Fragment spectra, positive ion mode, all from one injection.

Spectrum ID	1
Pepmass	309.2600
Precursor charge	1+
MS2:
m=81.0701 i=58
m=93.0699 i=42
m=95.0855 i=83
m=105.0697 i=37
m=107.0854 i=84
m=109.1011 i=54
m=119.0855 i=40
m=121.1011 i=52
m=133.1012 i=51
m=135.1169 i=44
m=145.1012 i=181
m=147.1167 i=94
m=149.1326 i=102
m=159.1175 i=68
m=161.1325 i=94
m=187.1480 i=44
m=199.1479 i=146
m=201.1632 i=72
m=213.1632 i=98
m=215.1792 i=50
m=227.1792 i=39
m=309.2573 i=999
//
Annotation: Ion formula probably C23H33+. Retention time: 313 s.
Fragment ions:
81.0701 = C6H9+
93.0699 = C7H9+
95.0855 = C7H11+
105.0697 = C8H9+
107.0854 = C8H11+
109.1011 = C8H13+
119.0855 = C9H11+ (C14H22 lost)
121.1011 = C9H13+ (C14H20 lost)
133.1012 = C10H13+ (C13H20 lost)
135.1169 = C10H15+ (C13H18 lost)
145.1012 = C11H13+ (C12H20 lost)
147.1167 = C11H15+ (C12H18 lost)
149.1326 = C11H17+ (C12H16 lost)
159.1175 = C12H15+ (C11H18 lost)
161.1325 = C12H17+ (C11H16 lost)
187.1480 = C14H19+ (C9H14 lost)
199.1479 = C15H19+ (C8H14 lost)
201.1632 = C15H21+ (C8H12 lost)
213.1632 = C16H21+ (C7H12 lost)
215.1792 = C16H23+ (C7H10 lost)
227.1792 = C17H23+ (C6H10 lost)
309.2573 = C23H33+ (precursor)

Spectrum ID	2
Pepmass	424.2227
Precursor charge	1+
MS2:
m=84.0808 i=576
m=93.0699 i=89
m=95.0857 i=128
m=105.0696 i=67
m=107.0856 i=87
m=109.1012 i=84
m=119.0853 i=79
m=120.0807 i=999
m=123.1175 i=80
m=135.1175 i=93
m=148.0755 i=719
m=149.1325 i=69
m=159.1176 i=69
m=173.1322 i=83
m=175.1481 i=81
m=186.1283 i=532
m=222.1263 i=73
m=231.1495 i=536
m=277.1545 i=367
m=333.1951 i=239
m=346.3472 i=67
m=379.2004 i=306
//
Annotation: C24H30N3O4+; most likely C24H29N3O4 as [M+H]+. No structure assigned. Likely class: Carboxylic acids and derivatives. Retention time: 313 s.
Fragment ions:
84.0808 = C5H10N+
93.0699 = C7H9+
95.0857 = C7H11+
105.0696 = C8H9+
107.0856 = C8H11+
109.1012 = C8H13+
119.0853 = C9H11+
120.0807 = C8H10N+
123.1175 = C9H15+
135.1175 = C10H15+
148.0755 = C9H10NO+
149.1325 = C11H17+
159.1176 = C12H15+
173.1322 = C13H17+
175.1481 = C13H19+
186.1283 = C13H16N+
231.1495 = C14H19N2O+ (C10H11NO3 lost)
277.1545 = C15H21N2O3+ (C9H9NO lost)
333.1951 = C22H25N2O+ (C2H5NO3 lost)
379.2004 = C23H27N2O3+ (CH3NO lost)

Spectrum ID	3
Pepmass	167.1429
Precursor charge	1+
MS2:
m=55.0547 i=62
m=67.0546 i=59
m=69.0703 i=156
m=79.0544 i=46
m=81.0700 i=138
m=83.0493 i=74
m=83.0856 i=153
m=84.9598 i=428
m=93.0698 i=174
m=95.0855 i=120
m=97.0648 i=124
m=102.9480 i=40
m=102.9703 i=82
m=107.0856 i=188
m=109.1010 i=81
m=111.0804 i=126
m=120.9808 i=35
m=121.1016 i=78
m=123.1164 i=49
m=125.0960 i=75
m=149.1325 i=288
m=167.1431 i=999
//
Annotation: The ion is C11H19O+. Retention time: 318 s.
Fragment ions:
55.0547 = C4H7+ (C7H12O lost)
67.0546 = C5H7+ (C6H12O lost)
69.0703 = C5H9+ (C6H10O lost)
79.0544 = C6H7+ (C5H12O lost)
81.0700 = C6H9+ (C5H10O lost)
83.0493 = C5H7O+ (C6H12 lost)
83.0856 = C6H11+ (C5H8O lost)
93.0698 = C7H9+ (C4H10O lost)
95.0855 = C7H11+ (C4H8O lost)
97.0648 = C6H9O+ (C5H10 lost)
107.0856 = C8H11+ (C3H8O lost)
109.1010 = C8H13+ (C3H6O lost)
111.0804 = C7H11O+ (C4H8 lost)
121.1016 = C9H13+ (C2H6O lost)
123.1164 = C9H15+ (C2H4O lost)
125.0960 = C8H13O+ (C3H6 lost)
149.1325 = C11H17+ (H2O lost)
167.1431 = C11H19O+ (precursor)

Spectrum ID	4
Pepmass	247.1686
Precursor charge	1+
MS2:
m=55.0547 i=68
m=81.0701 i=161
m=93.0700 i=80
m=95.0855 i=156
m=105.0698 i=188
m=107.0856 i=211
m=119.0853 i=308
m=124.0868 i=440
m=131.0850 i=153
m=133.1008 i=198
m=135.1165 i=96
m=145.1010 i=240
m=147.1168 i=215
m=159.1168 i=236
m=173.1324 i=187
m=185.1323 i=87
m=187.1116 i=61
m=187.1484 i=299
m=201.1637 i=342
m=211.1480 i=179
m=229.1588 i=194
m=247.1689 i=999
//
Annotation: The ion is C16H23O2+. Retention time: 322 s.
Fragment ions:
55.0547 = C4H7+ (C12H16O2 lost)
81.0701 = C6H9+ (C10H14O2 lost)
93.0700 = C7H9+ (C9H14O2 lost)
95.0855 = C7H11+ (C9H12O2 lost)
105.0698 = C8H9+ (C8H14O2 lost)
107.0856 = C8H11+ (C8H12O2 lost)
119.0853 = C9H11+ (C7H12O2 lost)
131.0850 = C10H11+ (C6H12O2 lost)
133.1008 = C10H13+ (C6H10O2 lost)
135.1165 = C10H15+ (C6H8O2 lost)
145.1010 = C11H13+ (C5H10O2 lost)
147.1168 = C11H15+ (C5H8O2 lost)
159.1168 = C12H15+ (C4H8O2 lost)
173.1324 = C13H17+ (C3H6O2 lost)
185.1323 = C14H17+ (C2H6O2 lost)
187.1116 = C13H15O+ (C3H8O lost)
187.1484 = C14H19+ (C2H4O2 lost)
201.1637 = C15H21+ (CH2O2 lost)
211.1480 = C16H19+ (2 H2O lost)
229.1588 = C16H21O+ (H2O lost)
247.1689 = C16H23O2+ (precursor)

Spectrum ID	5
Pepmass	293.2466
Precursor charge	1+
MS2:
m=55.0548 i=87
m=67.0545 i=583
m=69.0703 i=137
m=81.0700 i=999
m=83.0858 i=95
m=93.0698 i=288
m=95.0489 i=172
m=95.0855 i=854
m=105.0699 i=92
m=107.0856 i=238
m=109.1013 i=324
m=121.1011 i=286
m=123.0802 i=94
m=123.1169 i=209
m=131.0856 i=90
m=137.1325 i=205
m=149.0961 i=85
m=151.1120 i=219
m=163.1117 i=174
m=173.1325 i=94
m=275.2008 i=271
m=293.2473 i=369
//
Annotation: Tentatively the lipid FA 18:3 methyl ester (C19H32O2, [M+H]+). Retention time: 313 s.
Fragment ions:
55.0548 = C4H7+
67.0545 = C5H7+
69.0703 = C5H9+
81.0700 = C6H9+
83.0858 = C6H11+
93.0698 = C7H9+
95.0489 = C6H7O+ (C13H26O lost)
95.0855 = C7H11+ (C12H22O2 lost)
105.0699 = C8H9+ (C11H24O2 lost)
107.0856 = C8H11+ (C11H22O2 lost)
109.1013 = C8H13+ (C11H20O2 lost)
121.1011 = C9H13+ (C10H20O2 lost)
123.0802 = C8H11O+ (C11H22O lost)
123.1169 = C9H15+ (C10H18O2 lost)
131.0856 = C10H11+ (C9H22O2 lost)
137.1325 = C10H17+ (C9H16O2 lost)
149.0961 = C10H13O+ (C9H20O lost)
151.1120 = C10H15O+ (C9H18O lost)
163.1117 = C11H15O+ (C8H18O lost)
293.2473 = C19H33O2+ (precursor)

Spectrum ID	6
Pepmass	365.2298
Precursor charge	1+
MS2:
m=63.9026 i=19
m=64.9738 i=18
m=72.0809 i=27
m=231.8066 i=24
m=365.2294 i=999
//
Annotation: Ion formula probably C19H34NaO5+. This ion alone may not settle the call. Retention time: 314 s.

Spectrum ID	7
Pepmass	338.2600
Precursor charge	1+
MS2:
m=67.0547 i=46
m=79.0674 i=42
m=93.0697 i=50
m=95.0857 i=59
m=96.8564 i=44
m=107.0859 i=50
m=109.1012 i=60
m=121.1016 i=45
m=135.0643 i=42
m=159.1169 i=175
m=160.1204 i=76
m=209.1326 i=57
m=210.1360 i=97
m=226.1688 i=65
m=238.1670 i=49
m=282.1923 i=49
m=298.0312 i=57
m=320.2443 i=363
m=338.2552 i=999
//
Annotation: Low-mass fragments fit 159.1169 C12H15+, 121.1016 C9H13+, 109.1012 C8H13+, 107.0859 C8H11+, 95.0857 C7H11+, 93.0697 C7H9+, 67.0547 C5H7+. Retention time: 316 s.

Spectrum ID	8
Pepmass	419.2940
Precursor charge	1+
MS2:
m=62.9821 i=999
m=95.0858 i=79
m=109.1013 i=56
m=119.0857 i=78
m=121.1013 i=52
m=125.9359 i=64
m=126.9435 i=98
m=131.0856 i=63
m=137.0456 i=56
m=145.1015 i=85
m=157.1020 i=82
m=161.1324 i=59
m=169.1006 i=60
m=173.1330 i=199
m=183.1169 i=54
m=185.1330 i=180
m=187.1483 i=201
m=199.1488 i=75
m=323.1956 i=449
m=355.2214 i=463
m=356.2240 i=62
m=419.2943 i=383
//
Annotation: Ion formula probably C29H39O2+. A better scan would help confirm this. Some main peaks are unassigned, so the spectrum may be mixed. Retention time: 324 s.

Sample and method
Organism or sample type: Mus musculus
Instrument: Q Exactive
Preparation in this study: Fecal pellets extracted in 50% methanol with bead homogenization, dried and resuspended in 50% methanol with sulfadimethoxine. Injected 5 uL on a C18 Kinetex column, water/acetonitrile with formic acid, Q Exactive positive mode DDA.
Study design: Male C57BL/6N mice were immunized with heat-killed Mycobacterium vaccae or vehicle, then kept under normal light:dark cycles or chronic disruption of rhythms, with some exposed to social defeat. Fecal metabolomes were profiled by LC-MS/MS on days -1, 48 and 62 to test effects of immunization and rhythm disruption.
Social defeat: SD
Treatment: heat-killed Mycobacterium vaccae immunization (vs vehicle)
Latitude and longitude as deposited: 40.10 N, 107.25 W
Method: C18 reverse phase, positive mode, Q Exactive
Time: day 48
Setting: chronic disruption of rhythms
Material: feces
Strain: C57BL/6N
Study: ONR Primary - Stool
